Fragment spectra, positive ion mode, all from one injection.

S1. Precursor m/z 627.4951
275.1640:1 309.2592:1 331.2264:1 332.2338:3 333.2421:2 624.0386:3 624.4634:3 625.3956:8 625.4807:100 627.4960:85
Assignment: Tentative formulas, best first: C35H67N2O7+ (score 0.19, explains 72%); C40H67O5+ (score 0.16, explains 72%). Retention time: 10.5 min.

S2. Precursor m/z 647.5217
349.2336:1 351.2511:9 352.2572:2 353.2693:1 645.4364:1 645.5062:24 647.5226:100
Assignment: Reads as inorganic or metal-containing ion. This scan alone may not settle the call. Confidence 0.76. Retention time: 10.6 min.

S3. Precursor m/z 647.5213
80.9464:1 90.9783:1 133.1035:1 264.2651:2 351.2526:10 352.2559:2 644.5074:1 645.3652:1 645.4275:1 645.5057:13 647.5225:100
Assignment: Reads as inorganic or metal-containing ion. This scan alone may not settle the call. Confidence 0.78. Retention time: 10.6 min.

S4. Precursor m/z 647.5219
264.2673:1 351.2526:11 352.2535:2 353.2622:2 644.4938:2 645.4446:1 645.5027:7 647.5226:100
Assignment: Reads as inorganic or metal-containing ion. This scan alone may not settle the call. Confidence 0.65. Retention time: 10.7 min.

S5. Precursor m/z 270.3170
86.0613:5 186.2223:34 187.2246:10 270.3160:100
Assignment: Best ion formula, uncertain: C18H40N+. Confidence 0.90. Retention time: 10.7 min.
Assigned peaks: 186.2223 = C12H28N+ (C6H12 lost); 270.3160 = C18H40N+ precursor

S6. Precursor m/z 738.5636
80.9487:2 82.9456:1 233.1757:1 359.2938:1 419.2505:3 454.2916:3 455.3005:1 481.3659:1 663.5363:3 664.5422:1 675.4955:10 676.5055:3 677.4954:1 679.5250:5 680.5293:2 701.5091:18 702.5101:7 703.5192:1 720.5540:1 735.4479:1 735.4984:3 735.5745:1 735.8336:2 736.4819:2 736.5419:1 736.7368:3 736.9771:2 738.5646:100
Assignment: Best ion formula, uncertain: C44H77NNaO6+. This ion alone may not settle the call. Retention time: 10.8 min.

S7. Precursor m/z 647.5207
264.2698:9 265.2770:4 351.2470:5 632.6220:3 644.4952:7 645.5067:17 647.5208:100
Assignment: Tentative formulas, best first: C35H71N2O8+ (score 0.11, explains 89%). Retention time: 10.8 min.

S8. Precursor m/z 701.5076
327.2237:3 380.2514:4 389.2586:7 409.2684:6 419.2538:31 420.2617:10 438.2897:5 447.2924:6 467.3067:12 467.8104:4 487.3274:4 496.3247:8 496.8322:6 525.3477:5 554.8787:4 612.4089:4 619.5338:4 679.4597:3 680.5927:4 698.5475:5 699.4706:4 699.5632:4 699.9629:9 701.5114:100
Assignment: Best ion formula, uncertain: C44H70NaO5+. This scan alone may not settle the call. Retention time: 10.9 min.

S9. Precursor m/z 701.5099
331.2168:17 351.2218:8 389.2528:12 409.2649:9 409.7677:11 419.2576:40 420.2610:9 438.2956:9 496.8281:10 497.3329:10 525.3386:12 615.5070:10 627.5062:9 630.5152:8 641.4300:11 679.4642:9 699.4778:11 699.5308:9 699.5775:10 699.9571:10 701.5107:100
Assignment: Best ion formula, uncertain: C44H70NaO5+. This scan alone may not settle the call. Retention time: 10.9 min.

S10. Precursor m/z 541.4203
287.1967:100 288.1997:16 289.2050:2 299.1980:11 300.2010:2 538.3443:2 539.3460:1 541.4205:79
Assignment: Tentative formulas, best first: C30H57N2O6+ (score 0.17, explains 83%). Retention time: 11.0 min.

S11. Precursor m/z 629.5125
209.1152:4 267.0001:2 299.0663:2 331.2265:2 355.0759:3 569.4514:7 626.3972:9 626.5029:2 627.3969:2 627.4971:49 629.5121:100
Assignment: Tentative formulas, best first: C35H69N2O7+ (score 0.08, explains 62%). Retention time: 11.1 min.

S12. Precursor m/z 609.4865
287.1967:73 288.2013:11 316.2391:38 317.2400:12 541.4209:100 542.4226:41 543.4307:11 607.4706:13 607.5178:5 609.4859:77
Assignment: Mass differences fit C5H8 to 541.4209. Tentative formulas, best first: C32H69N2O6S+ (score 0.11, explains 95%). Retention time: 11.1 min.

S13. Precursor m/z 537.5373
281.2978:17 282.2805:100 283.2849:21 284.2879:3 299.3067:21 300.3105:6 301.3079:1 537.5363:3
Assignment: Tentatively N-[2-(hexadecanoylamino)ethyl]hexadecanamide, CCCCCCCCCCCCCCCC(=O)NCCNC(=O)CCCCCCCCCCCCCCC or a related isomer (C34H68N2O2, [M+H]+). Class: Fatty Acyls. Confidence 0.68. Retention time: 11.3 min.
Structure candidates for C34H68N2O2 [M+H]+, most likely first: N-[2-(hexadecanoylamino)ethyl]hexadecanamide, CCCCCCCCCCCCCCCC(=O)NCCNC(=O)CCCCCCCCCCCCCCC: 0.68; none of these: 0.32
Assigned peaks: 281.2978 = C18H37N2+; 282.2805 = C18H36NO+; 299.3067 = C18H39N2O+; 537.5363 = C34H69N2O2+ precursor

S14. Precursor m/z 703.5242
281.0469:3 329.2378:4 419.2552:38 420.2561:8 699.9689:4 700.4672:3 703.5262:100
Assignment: Best ion formula, uncertain: C39H72N2NaO7+. This scan alone may not settle the call. Confidence 0.71. Retention time: 11.5 min.
Assigned peaks: 419.2552 = C21H36N2NaO5+; 703.5262 = C39H72N2NaO7+ precursor

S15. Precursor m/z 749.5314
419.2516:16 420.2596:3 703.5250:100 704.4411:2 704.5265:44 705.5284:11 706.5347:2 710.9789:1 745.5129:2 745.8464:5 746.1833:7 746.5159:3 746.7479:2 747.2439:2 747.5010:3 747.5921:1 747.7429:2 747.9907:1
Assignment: Mass differences fit CH2O2 to 703.5250. Tentative formulas, best first: C42H73N2O9+ (score 0.31, explains 63%). Retention time: 11.5 min.

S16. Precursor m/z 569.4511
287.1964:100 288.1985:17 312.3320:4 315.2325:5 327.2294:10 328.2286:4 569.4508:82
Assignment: Tentative formulas, best first: C32H61N2O6+ (score 0.30, explains 82%). Retention time: 11.7 min.

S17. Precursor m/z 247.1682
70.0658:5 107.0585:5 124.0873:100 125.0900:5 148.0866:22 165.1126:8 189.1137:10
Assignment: Best ion formula, uncertain: C12H19N6+. Confidence 0.74. Retention time: 12.1 min.
Assigned peaks: 70.0658 = C4H8N+ (C8H11N5 lost); 124.0873 = C6H10N3+ (C6H9N3 lost); 148.0866 = C8H10N3+ (C4H9N3 lost); 165.1126 = C8H13N4+ (C4H6N2 lost); 189.1137 = C10H13N4+ (C2H6N2 lost)

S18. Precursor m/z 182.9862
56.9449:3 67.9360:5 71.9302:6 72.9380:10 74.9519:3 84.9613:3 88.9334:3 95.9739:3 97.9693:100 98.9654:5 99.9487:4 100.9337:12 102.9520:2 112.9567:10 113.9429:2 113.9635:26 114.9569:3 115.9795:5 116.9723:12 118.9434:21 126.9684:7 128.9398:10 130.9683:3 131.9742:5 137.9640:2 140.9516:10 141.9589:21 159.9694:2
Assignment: Reads as inorganic or metal-containing ion. Confidence 0.80. Retention time: 12.3 min.

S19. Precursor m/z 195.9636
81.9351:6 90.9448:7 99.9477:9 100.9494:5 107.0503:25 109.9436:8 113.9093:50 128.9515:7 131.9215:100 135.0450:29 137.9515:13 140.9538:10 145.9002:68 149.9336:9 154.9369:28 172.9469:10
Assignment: Reads as inorganic or metal-containing ion. Confidence 0.80. Retention time: 12.3 min.

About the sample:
Species: Homo sapiens
Acquired on: maXis
Preparation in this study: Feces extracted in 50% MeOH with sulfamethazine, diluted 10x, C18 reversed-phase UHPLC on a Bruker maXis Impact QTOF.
Treatment: no buffer
Method: C18 RP-UHPLC, Bruker maXis Impact
Material: feces
Extract: 50% methanol
Clinical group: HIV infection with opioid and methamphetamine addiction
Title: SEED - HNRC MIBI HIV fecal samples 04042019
